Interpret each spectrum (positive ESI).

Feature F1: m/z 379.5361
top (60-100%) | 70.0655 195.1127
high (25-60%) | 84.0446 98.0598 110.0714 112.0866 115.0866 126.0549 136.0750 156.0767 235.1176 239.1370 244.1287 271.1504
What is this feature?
Low-mass fragments fit 156.0767 C6H10N3O2+, 115.0866 C5H11N2O+, 84.0446 C4H6NO+, 70.0655 C4H8N+. Commonly read as 84.0446 (glutamate or glutamine fragment), 70.0655 (proline immonium), though other structures fit. Formula: undetermined. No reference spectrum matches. tR 148 s.

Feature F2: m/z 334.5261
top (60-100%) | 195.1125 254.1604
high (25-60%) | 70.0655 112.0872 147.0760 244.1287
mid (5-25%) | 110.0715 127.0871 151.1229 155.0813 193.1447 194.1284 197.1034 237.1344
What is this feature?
Low-mass fragments fit 70.0655 C4H8N+. Commonly read as 70.0655 (proline immonium), though other structures fit. Formula: undetermined. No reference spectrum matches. tR 140 s.

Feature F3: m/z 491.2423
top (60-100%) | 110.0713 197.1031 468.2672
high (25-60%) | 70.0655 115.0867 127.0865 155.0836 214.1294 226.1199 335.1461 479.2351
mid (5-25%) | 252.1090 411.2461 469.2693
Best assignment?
Low-mass fragments fit 115.0867 C5H11N2O+, 70.0655 C4H8N+. Commonly read as 70.0655 (proline immonium), though other structures fit. Formula: undetermined. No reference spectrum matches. tR 138 s.

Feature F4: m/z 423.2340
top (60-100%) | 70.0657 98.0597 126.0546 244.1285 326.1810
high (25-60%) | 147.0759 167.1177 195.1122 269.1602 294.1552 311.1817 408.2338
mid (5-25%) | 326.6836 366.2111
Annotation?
Low-mass fragments fit 147.0759 C5H11N2O3+, 70.0657 C4H8N+. Commonly read as 70.0657 (proline immonium), though other structures fit. Formula: undetermined. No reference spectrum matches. tR 146 s.

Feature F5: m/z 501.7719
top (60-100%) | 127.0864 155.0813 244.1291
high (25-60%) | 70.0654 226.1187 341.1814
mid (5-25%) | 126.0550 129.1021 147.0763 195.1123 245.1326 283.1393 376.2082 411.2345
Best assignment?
Low-mass fragments fit 147.0763 C5H11N2O3+, 70.0654 C4H8N+. Commonly read as 70.0654 (proline immonium), though other structures fit. Formula: undetermined. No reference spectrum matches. tR 141 s.

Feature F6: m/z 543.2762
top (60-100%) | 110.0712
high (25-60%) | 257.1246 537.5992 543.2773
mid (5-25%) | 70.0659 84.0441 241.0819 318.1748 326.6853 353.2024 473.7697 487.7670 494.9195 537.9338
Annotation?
Low-mass fragments fit 84.0441 C4H6NO+, 70.0659 C4H8N+. Commonly read as 84.0441 (glutamate or glutamine fragment), 70.0659 (proline immonium), though other structures fit. Formula: undetermined. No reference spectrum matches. tR 134 s.

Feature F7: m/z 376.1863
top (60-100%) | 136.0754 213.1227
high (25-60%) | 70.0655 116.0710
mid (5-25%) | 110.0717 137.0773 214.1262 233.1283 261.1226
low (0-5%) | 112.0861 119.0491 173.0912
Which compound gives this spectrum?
[M+H]+ of C19H25N3O5; probably Tyr-Pro-Pro, NC(Cc1ccc(O)cc1)C(=O)N1CCCC1C(=O)N1CCCC1C(=O)O or a near isomer. Class: Polypeptides. tR 143 s.
Ranked candidates for C19H25N3O5 [M+H]+: Tyr-Pro-Pro, NC(Cc1ccc(O)cc1)C(=O)N1CCCC1C(=O)N1CCCC1C(=O)O, p=0.76; something else, p=0.24
Fragment ions: 70.0655 = C4H8N+; 110.0717 = C5H8N3+; 116.0710 = C5H10NO2+; 119.0491 = C8H7O+; 136.0754 = C8H10NO+; 213.1227 = C10H17N2O3+; 233.1283 = C13H17N2O2+; 261.1226 = C14H17N2O3+

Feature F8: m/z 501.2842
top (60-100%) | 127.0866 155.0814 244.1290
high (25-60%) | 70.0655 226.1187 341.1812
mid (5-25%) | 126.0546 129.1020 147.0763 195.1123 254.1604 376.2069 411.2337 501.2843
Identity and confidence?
Low-mass fragments fit 147.0763 C5H11N2O3+, 70.0655 C4H8N+. Commonly read as 70.0655 (proline immonium), though other structures fit. Formula: undetermined. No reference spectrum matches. tR 140 s.

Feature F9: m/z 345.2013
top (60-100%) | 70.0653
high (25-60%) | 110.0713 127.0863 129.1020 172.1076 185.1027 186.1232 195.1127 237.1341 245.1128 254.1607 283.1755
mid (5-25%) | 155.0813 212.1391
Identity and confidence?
Low-mass fragments fit 70.0653 C4H8N+. Commonly read as 70.0653 (proline immonium), though other structures fit. Formula: undetermined. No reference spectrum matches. tR 147 s.

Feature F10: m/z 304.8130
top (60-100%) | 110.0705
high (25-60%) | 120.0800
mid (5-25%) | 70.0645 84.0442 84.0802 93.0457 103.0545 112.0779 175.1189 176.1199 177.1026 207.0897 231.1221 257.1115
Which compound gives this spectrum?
Low-mass fragments fit 103.0545 C8H7+, 84.0802 C5H10N+, 84.0442 C4H6NO+, 70.0645 C4H8N+. Commonly read as 84.0802 (lysine or pipecolate immonium), 70.0645 (proline immonium), though other structures fit. Formula: undetermined. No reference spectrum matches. tR 143 s.

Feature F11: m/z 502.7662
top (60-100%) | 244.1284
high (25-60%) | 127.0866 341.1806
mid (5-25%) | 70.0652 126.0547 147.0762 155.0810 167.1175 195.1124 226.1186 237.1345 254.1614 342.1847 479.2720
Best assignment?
Low-mass fragments fit 147.0762 C5H11N2O3+, 70.0652 C4H8N+. Commonly read as 70.0652 (proline immonium), though other structures fit. Formula: undetermined. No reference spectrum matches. tR 138 s.

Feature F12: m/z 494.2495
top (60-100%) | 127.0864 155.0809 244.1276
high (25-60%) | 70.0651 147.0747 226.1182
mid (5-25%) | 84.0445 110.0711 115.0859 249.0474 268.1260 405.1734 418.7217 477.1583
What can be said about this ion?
Low-mass fragments fit 115.0859 C5H11N2O+, 110.0711 C5H8N3+, 84.0445 C4H6NO+, 70.0651 C4H8N+. Commonly read as 110.0711 (histidine immonium), 84.0445 (glutamate or glutamine fragment), 70.0651 (proline immonium), though other structures fit. Formula: undetermined. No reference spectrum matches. tR 150 s.

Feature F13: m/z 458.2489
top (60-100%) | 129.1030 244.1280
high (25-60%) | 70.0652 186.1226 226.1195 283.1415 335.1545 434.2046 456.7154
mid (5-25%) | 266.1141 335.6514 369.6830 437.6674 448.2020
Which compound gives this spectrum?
Low-mass fragments fit 70.0652 C4H8N+. Commonly read as 70.0652 (proline immonium), though other structures fit. Formula: undetermined. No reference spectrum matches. tR 143 s.

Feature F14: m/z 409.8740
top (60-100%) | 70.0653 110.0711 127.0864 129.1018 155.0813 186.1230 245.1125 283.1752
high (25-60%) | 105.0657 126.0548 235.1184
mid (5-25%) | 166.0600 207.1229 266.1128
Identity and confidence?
Low-mass fragments fit 110.0711 C5H8N3+, 105.0657 C3H9N2O2+, 70.0653 C4H8N+. Commonly read as 110.0711 (histidine immonium), 70.0653 (proline immonium), though other structures fit. Formula: undetermined. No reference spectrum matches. tR 151 s.

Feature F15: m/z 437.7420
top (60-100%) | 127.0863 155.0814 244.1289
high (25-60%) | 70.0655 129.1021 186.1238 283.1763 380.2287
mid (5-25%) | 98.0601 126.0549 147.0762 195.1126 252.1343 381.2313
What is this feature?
Low-mass fragments fit 147.0762 C5H11N2O3+, 70.0655 C4H8N+. Commonly read as 70.0655 (proline immonium), though other structures fit. Formula: undetermined. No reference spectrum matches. tR 141 s.

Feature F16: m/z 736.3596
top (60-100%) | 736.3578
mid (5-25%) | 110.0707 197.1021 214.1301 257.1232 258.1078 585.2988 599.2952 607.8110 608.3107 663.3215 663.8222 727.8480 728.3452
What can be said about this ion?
Formula: undetermined. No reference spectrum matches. tR 138 s.

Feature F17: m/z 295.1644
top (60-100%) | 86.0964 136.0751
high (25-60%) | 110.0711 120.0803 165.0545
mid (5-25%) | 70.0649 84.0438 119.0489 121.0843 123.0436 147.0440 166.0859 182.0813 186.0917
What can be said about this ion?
[M+H]+ of C15H22N2O4; a weak lead is H-Leu-Tyr-OH, CC(C)CC(N)C(=O)NC(Cc1ccc(O)cc1)C(=O)O or something close to it. Class: Carboxylic acids and derivatives. tR 148 s.
Ranked candidates for C15H22N2O4 [M+H]+: H-Leu-Tyr-OH, CC(C)CC(N)C(=O)NC(Cc1ccc(O)cc1)C(=O)O, p=0.56; Ile-Tyr, CCC(C)C(N)C(=O)NC(Cc1ccc(O)cc1)C(=O)O, p=0.09; something else, p=0.35
Fragment ions: 70.0649 = C4H8N+; 84.0438 = C4H6NO+; 86.0964 = C5H12N+; 119.0489 = C8H7O+; 120.0803 = C8H10N+; 123.0436 = C7H7O2+; 136.0751 = C8H10NO+; 147.0440 = C9H7O2+; 165.0545 = C9H9O3+; 166.0859 = C9H12NO2+; 182.0813 = C9H12NO3+; 186.0917 = C12H12NO+

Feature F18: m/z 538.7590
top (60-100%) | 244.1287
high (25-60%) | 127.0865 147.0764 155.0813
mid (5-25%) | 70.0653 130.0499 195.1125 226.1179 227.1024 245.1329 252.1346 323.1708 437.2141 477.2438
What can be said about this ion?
Low-mass fragments fit 147.0764 C5H11N2O3+, 130.0499 C5H8NO3+, 70.0653 C4H8N+. Formula: undetermined. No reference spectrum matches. tR 138 s.

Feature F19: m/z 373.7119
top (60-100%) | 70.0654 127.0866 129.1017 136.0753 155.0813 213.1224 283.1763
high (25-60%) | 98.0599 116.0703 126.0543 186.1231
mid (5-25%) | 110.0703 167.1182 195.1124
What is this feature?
Low-mass fragments fit 116.0703 C5H10NO2+, 70.0654 C4H8N+. Commonly read as 70.0654 (proline immonium), though other structures fit. Formula: undetermined. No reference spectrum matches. tR 149 s.

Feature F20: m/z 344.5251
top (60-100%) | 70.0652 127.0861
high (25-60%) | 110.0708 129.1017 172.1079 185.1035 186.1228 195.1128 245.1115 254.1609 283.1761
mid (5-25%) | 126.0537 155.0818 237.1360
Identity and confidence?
Low-mass fragments fit 70.0652 C4H8N+. Commonly read as 70.0652 (proline immonium), though other structures fit. Formula: undetermined. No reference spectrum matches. tR 149 s.

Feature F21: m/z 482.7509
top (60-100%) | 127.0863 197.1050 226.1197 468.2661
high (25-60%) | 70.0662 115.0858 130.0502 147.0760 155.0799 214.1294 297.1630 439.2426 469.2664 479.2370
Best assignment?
Low-mass fragments fit 147.0760 C5H11N2O3+, 130.0502 C5H8NO3+, 70.0662 C4H8N+. Commonly read as 70.0662 (proline immonium), though other structures fit. Formula: undetermined. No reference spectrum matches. tR 142 s.

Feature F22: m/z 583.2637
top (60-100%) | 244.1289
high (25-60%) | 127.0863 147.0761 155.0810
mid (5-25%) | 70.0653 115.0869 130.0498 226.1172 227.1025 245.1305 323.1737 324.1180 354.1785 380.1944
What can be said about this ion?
Low-mass fragments fit 147.0761 C5H11N2O3+, 130.0498 C5H8NO3+, 115.0869 C5H11N2O+, 70.0653 C4H8N+. Formula: undetermined. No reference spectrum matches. tR 140 s.

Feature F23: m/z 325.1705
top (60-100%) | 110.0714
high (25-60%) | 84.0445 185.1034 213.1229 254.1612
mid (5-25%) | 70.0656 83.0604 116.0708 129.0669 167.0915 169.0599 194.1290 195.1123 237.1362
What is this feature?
Low-mass fragments fit 116.0708 C5H10NO2+, 84.0445 C4H6NO+, 83.0604 C4H7N2+, 70.0656 C4H8N+. Commonly read as 84.0445 (glutamate or glutamine fragment), though other structures fit. Formula: undetermined. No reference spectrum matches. tR 132 s.

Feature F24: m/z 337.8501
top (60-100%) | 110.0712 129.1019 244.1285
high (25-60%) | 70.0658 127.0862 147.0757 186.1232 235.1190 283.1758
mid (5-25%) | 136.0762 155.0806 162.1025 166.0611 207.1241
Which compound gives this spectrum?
Low-mass fragments fit 110.0712 C5H8N3+, 70.0658 C4H8N+. Commonly read as 110.0712 (histidine immonium), 70.0658 (proline immonium), though other structures fit. Formula: undetermined. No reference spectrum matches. tR 143 s.

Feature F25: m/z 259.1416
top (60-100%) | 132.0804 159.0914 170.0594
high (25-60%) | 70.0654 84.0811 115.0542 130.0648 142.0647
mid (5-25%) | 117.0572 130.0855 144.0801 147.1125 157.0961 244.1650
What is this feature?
Low-mass fragments fit 147.1125 C6H15N2O2+, 84.0811 C5H10N+, 70.0654 C4H8N+. Commonly read as 84.0811 (lysine or pipecolate immonium), 70.0654 (proline immonium), though other structures fit. Formula: undetermined. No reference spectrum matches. tR 146 s.

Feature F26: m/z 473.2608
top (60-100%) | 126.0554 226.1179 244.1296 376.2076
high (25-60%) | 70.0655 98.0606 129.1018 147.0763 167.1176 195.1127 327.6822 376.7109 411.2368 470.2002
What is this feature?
Low-mass fragments fit 147.0763 C5H11N2O3+, 70.0655 C4H8N+. Commonly read as 70.0655 (proline immonium), though other structures fit. Formula: undetermined. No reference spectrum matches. tR 133 s.

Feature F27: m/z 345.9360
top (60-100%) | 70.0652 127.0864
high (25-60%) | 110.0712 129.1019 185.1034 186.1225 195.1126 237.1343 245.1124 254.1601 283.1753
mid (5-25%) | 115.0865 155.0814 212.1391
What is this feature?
Low-mass fragments fit 115.0865 C5H11N2O+, 70.0652 C4H8N+. Commonly read as 70.0652 (proline immonium), though other structures fit. Formula: undetermined. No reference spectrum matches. tR 146 s.

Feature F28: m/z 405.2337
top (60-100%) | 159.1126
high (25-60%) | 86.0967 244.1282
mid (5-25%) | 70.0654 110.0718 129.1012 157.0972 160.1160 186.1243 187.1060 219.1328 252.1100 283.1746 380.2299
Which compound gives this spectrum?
Ion formula probably C17H33N4O7+. tR 145 s.
Fragment ions: 70.0654 = C4H8N+; 86.0967 = C5H12N+; 110.0718 = C5H8N3+; 157.0972 = C7H13N2O2+; 159.1126 = C7H15N2O2+; 186.1243 = C8H16N3O2+; 252.1100 = C9H18NO7+

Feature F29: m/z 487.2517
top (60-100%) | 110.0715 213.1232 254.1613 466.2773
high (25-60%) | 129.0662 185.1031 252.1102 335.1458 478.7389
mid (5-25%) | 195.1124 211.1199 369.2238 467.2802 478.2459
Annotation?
Formula: undetermined. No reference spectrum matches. tR 133 s.

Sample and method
Sample origin: Homo sapiens
MS platform: maXis
Time: time point 9
Material: saliva
Extract: methanol
Title: SEED - Saliva Metabolomics
Repository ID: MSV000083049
